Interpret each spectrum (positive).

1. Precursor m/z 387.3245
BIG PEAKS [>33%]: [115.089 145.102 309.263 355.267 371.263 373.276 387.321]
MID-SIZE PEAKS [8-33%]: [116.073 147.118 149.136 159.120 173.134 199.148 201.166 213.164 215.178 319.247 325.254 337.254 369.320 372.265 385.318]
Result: Tentative composition C21H43N2O4+. A better scan would help confirm this. Much of the strong signal is not assigned to this ion. Eluted at 6.4 min.

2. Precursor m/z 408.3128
BIG PEAKS [>33%]: [355.266 [C24H35O2+ loss of 2 H2O + NH3] 373.278 [C24H37O3+ loss of H2O + NH3] 391.289 [C24H39O4+ loss of NH3]]
MID-SIZE PEAKS [8-33%]: [145.102 [C11H13+] 187.150 [C14H19+] 199.152 309.262 [C23H33+ loss of CH9NO4] 325.254 [C23H33O+ loss of CH9NO3] 337.255 [C24H33O+ loss of H9NO3] 356.269 357.277 371.257 372.261 374.277 389.274 392.287 408.309 [C24H42NO4+ (precursor)]]
SMALL PEAKS [<8%]: [159.121 161.133 [C12H17+] 213.166 [C16H21+ loss of C8H21NO4] 390.266 393.288]
Result: [M+NH4]+ of C24H38O4; best candidate, uncertain: 12-Ketolithocholic acid, CC(CCC(=O)O)C1CCC2C3CCC4CC(O)CCC4(C)C3CC(=O)C12C. Confidence 0.54. Eluted at 6.4 min.
Chance of each structure for C24H38O4 [M+NH4]+: 12-Ketolithocholic acid, CC(CCC(=O)O)C1CCC2C3CCC4CC(O)CCC4(C)C3CC(=O)C12C, p=54%; 7beta-Hydroxy-12-oxo-5beta-cholan-24-oic Acid, CC(CCC(=O)O)C1CCC2C3C(O)CC4CCCCC4(C)C3CC(=O)C12C, p=7%; 3a,7k-chenodeoxy-cholic-acid, CC(CCC(=O)O)C1CCC2C3C(=O)CC4CC(O)CCC4(C)C3CCC12C, p=6%; none of these, p=33%

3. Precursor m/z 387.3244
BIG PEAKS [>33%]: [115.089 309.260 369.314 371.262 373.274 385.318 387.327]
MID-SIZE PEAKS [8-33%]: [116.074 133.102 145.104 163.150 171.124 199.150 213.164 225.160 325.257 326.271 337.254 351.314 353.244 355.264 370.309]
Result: Tentative composition C21H43N2O4+. A better scan would help confirm this. Much of the strong signal is not assigned to this ion. Eluted at 6.4 min.

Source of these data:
Organism: Mus musculus
MS platform: maXis
Preparation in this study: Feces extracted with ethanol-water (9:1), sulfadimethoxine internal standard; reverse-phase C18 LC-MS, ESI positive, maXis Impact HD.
Sample metadata: antibiotics: none; material: feces; treatment: high-fat diet; health: NASH, HCC, CD8KO; method: reverse phase C18, ESI positive, maXis Impact HD; strain: C57Bl/6; time: 11 months; genotype: Cd8a knockout; extract: ethanol-water (9:1)
Dataset: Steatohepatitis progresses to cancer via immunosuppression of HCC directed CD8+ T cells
